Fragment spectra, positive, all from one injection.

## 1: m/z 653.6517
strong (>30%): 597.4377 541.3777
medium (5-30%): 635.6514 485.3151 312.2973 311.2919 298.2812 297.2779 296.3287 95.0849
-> Small ions: 95.0849 C7H11+. Eluted at 62.7 min.

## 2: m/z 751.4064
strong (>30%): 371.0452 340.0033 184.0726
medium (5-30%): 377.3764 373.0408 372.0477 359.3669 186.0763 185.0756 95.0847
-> Small ions: 95.0847 C7H11+. Eluted at 63.5 min.

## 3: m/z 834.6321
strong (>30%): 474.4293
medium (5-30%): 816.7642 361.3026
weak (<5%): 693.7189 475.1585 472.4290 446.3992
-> Composition C49H89NO7P+; not identified further. This scan alone may not settle the call. Estimated probability 0.91. Eluted at 64.0 min.
Peak formulas, by exact mass: m/z 474.4293 C31H56NO2+

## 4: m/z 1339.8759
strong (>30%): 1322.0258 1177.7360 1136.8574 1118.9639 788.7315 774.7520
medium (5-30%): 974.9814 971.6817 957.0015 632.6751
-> Ion formula probably C68H127N2O23+. This ion alone may not settle the call. Some main peaks are unassigned, so the spectrum may be mixed. Eluted at 61.3 min.

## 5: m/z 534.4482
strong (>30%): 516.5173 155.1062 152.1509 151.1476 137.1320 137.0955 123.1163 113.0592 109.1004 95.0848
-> Ion formula probably C33H60NO4+. Estimated probability 0.68. Eluted at 62.7 min.
Peak formulas, by exact mass: m/z 95.0848 C7H11+; m/z 109.1004 C8H13+; m/z 113.0592 C6H9O2+; m/z 123.1163 C9H15+; m/z 137.0955 C9H13O+; m/z 137.1320 C10H17+; m/z 151.1476 C11H19+; m/z 155.1062 C9H15O2+

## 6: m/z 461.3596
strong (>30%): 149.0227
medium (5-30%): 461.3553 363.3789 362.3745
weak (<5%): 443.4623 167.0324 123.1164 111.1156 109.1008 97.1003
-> Ion C29H49O4+, likely [M+H]+ of C29H48O4; structure open. This scan alone may not settle the call. Estimated probability 0.84. Eluted at 63.3 min.
Peak formulas, by exact mass: m/z 149.0227 C8H5O3+; m/z 461.3553 C29H49O4+ precursor
Candidates for C29H48O4 [M+H]+, with the chance of each: 1-O-decyl 2-O-undecyl benzene-1,2-dicarboxylate, CCCCCCCCCCCOC(=O)c1ccccc1C(=O)OCCCCCCCCCC, p=0.18; 2-henicosoxycarbonylbenzoic acid, CCCCCCCCCCCCCCCCCCCCCOC(=O)c1ccccc1C(=O)O, p=0.07; 1-O-decyl 2-O-(9-methyldecyl) benzene-1,2-dicarboxylate, CCCCCCCCCCOC(=O)c1ccccc1C(=O)OCCCCCCCCC(C)C, p=0.03; something else, p=0.72

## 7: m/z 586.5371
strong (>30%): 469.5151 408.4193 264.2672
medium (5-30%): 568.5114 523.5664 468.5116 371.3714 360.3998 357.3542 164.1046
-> Ion formula probably C35H72NO5+. Eluted at 62.0 min.

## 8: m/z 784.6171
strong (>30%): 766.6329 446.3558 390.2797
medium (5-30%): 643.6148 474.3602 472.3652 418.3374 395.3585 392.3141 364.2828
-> Ion formula probably C45H87NO7P+. Eluted at 63.8 min.

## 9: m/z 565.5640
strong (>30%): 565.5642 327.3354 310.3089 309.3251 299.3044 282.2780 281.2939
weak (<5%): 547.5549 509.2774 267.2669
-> Likely N-[2-(hexadecanoylamino)ethyl]octadecanamide, CCCCCCCCCCCCCCCCCC(=O)NCCNC(=O)CCCCCCCCCCCCCCC or a close isomer (C36H72N2O2, [M+H]+). Likely class: Fatty Acyls. Estimated probability 0.73. Eluted at 61.0 min.
Peak formulas, by exact mass: m/z 281.2939 C18H37N2+; m/z 282.2780 C18H36NO+; m/z 299.3044 C18H39N2O+; m/z 309.3251 C20H41N2+; m/z 310.3089 C20H40NO+; m/z 327.3354 C20H43N2O+; m/z 547.5549 C36H71N2O+ loss of H2O; m/z 565.5642 C36H73N2O2+ precursor
Candidates for C36H72N2O2 [M+H]+, with the chance of each: N-[2-(hexadecanoylamino)ethyl]octadecanamide, CCCCCCCCCCCCCCCCCC(=O)NCCNC(=O)CCCCCCCCCCCCCCC, p=0.73; something else, p=0.27

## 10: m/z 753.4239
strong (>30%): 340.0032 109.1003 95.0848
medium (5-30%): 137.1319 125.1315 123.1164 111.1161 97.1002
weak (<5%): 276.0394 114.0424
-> Small ions: 137.1319 C10H17+, 125.1315 C9H17+, 123.1164 C9H15+, 111.1161 C8H15+, 109.1003 C8H13+, 97.1002 C7H13+, 95.0848 C7H11+. Eluted at 65.0 min.

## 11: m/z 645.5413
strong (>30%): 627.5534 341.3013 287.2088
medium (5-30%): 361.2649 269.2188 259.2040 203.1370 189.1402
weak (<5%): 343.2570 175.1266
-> Ion formula probably C41H73O5+. Some main peaks are unassigned, so the spectrum may be mixed. Eluted at 62.6 min.

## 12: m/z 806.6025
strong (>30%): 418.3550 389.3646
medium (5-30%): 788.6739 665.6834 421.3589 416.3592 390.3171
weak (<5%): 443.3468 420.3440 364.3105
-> Composition C47H85NO7P+; not identified further. Likely class: Glycerophospholipids. This scan alone may not settle the call. Estimated probability 0.95. Eluted at 61.0 min.
Peak formulas, by exact mass: m/z 389.3646 C26H47NO+•

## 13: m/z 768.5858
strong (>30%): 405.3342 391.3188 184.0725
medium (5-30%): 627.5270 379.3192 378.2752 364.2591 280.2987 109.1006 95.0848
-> Ion formula probably C44H83NO7P+. Estimated probability 0.83. Eluted at 61.1 min.
Peak formulas, by exact mass: m/z 95.0848 C7H11+; m/z 109.1006 C8H13+; m/z 184.0725 C5H15NO4P+; m/z 280.2987 C19H38N+; m/z 364.2591 C18H39NO4P+; m/z 378.2752 C19H41NO4P+; m/z 379.3192 C24H43O3+; m/z 391.3188 C25H43O3+; m/z 405.3342 C26H45O3+

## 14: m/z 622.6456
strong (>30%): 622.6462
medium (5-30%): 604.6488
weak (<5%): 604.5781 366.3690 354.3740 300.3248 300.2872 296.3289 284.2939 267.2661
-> Ion formula probably C41H84NO2+. This scan alone may not settle the call. Eluted at 63.7 min.

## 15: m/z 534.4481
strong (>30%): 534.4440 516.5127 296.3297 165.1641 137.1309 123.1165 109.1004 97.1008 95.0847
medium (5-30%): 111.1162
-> Ion formula probably C33H60NO4+. Estimated probability 0.81. Eluted at 63.7 min.
Peak formulas, by exact mass: m/z 95.0847 C7H11+; m/z 97.1008 C7H13+; m/z 109.1004 C8H13+; m/z 111.1162 C8H15+; m/z 123.1165 C9H15+; m/z 137.1309 C10H17+; m/z 296.3297 C20H42N+; m/z 534.4440 C33H60NO4+ precursor

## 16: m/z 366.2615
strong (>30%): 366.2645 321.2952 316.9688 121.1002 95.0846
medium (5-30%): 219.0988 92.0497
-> Ion formula probably C21H36NO4+. Eluted at 63.3 min.

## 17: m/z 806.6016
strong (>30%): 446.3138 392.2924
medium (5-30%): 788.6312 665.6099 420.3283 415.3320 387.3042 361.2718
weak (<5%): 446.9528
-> Ion formula probably C47H85NO7P+. Estimated probability 0.79. Eluted at 62.0 min.
Peak formulas, by exact mass: m/z 361.2718 C23H37O3+; m/z 387.3042 C29H39+; m/z 392.2924 C27H38NO+; m/z 415.3320 C24H48O3P+

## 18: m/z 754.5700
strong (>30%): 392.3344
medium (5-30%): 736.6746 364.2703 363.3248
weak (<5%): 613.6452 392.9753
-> Ion formula probably C43H81NO7P+. This scan alone may not settle the call. Eluted at 60.9 min.

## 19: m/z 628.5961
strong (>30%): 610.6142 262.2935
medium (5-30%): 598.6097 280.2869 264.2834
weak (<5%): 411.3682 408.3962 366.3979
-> Composition C42H78NO2+; not identified further. This scan alone may not settle the call. Some main peaks are unassigned, so the spectrum may be mixed. Eluted at 63.0 min.

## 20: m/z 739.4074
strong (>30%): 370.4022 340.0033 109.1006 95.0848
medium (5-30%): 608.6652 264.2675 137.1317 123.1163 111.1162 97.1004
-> Small ions: 137.1317 C10H17+, 123.1163 C9H15+, 111.1162 C8H15+, 109.1006 C8H13+, 97.1004 C7H13+, 95.0848 C7H11+. Eluted at 64.0 min.

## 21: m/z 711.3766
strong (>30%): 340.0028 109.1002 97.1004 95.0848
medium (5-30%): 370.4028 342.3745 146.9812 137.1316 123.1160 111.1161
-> Small ions: 137.1316 C10H17+, 123.1160 C9H15+, 111.1161 C8H15+, 109.1002 C8H13+, 97.1004 C7H13+, 95.0848 C7H11+. Eluted at 61.5 min.

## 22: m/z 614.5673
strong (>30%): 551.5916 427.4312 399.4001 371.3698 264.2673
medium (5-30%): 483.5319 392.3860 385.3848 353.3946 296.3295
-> Composition C37H76NO5+; not identified further. This scan alone may not settle the call. Eluted at 64.2 min.

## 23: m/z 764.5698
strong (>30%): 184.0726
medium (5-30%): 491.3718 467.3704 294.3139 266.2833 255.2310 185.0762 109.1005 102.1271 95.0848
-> Small ions: 109.1005 C8H13+, 102.1271 C6H16N+, 95.0848 C7H11+. Eluted at 62.5 min.

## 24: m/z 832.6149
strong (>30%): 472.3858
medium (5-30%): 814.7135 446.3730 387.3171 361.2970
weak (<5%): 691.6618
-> Composition C49H87NO7P+; not identified further. This scan alone may not settle the call. Eluted at 62.3 min.

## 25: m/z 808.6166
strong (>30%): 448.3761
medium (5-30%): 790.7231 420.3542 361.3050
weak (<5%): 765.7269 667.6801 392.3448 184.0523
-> Composition C47H87NO7P+; not identified further. This scan alone may not settle the call. Estimated probability 0.97. Eluted at 64.4 min.
Peak formulas, by exact mass: m/z 448.3761 C28H50NO3+

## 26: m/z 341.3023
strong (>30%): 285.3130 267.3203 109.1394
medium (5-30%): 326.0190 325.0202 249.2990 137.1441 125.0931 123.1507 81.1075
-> Composition C21H41O3+; not identified further. This scan alone may not settle the call. Eluted at 64.5 min.

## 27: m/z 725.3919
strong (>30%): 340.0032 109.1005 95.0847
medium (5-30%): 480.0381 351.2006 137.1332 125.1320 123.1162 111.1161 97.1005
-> Small ions: 125.1320 C9H17+, 123.1162 C9H15+, 111.1161 C8H15+, 109.1005 C8H13+, 97.1005 C7H13+, 95.0847 C7H11+. Eluted at 63.0 min.

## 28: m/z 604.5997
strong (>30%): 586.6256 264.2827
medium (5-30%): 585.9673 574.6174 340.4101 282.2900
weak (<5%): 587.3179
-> Composition C40H78NO2+; not identified further. This scan alone may not settle the call. Eluted at 64.8 min.

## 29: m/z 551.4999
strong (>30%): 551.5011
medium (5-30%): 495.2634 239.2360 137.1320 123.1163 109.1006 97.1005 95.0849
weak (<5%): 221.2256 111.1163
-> Composition C35H67O4+; not identified further. Estimated probability 1.00. Eluted at 62.0 min.
Peak formulas, by exact mass: m/z 95.0849 C7H11+; m/z 97.1005 C7H13+; m/z 109.1006 C8H13+; m/z 111.1163 C8H15+; m/z 123.1163 C9H15+; m/z 137.1320 C10H17+; m/z 221.2256 C16H29+; m/z 239.2360 C16H31O+; m/z 551.5011 C35H67O4+ precursor

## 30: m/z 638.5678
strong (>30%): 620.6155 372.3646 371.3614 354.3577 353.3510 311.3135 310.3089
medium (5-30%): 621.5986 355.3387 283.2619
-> Ion formula probably C39H76NO5+. Eluted at 62.5 min.

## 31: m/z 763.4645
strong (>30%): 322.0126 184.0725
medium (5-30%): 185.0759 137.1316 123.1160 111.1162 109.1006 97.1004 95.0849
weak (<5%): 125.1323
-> Small ions: 137.1316 C10H17+, 123.1160 C9H15+, 111.1162 C8H15+, 109.1006 C8H13+, 97.1004 C7H13+, 95.0849 C7H11+. Eluted at 64.2 min.

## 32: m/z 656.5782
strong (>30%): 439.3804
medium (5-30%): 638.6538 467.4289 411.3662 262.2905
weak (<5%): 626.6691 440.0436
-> Composition C39H78NO6+; not identified further. Eluted at 65.3 min.

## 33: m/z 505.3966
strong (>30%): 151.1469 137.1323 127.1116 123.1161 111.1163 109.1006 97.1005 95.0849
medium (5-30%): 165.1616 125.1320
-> Small ions: 151.1469 C11H19+, 137.1323 C10H17+, 127.1116 C8H15O+, 125.1320 C9H17+, 123.1161 C9H15+, 111.1163 C8H15+, 109.1006 C8H13+, 97.1005 C7H13+, 95.0849 C7H11+. Eluted at 62.6 min.

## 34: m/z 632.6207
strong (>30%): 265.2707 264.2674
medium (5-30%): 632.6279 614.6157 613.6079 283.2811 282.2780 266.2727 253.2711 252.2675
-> Reads as inorganic or metal-containing ion. This scan alone may not settle the call. Estimated probability 0.78. Eluted at 64.9 min.

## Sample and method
Source: Homo sapiens
Mass spectrometer: LTQ Orbitrap Velos
Preparation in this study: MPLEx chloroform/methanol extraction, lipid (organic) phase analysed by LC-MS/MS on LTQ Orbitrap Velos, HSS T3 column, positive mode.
This injection: extract: MPLEx chloroform phase (lipids); time: 12 h; method: lipidomics, positive mode, HSS T3 column, LTQ Orbitrap Velos; treatment: icMERS-CoV infection; material: primary human microvascular endothelial cells
Study: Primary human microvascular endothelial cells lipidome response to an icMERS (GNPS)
Keywords: omics, lipidomics, MERS-CoV
MassIVE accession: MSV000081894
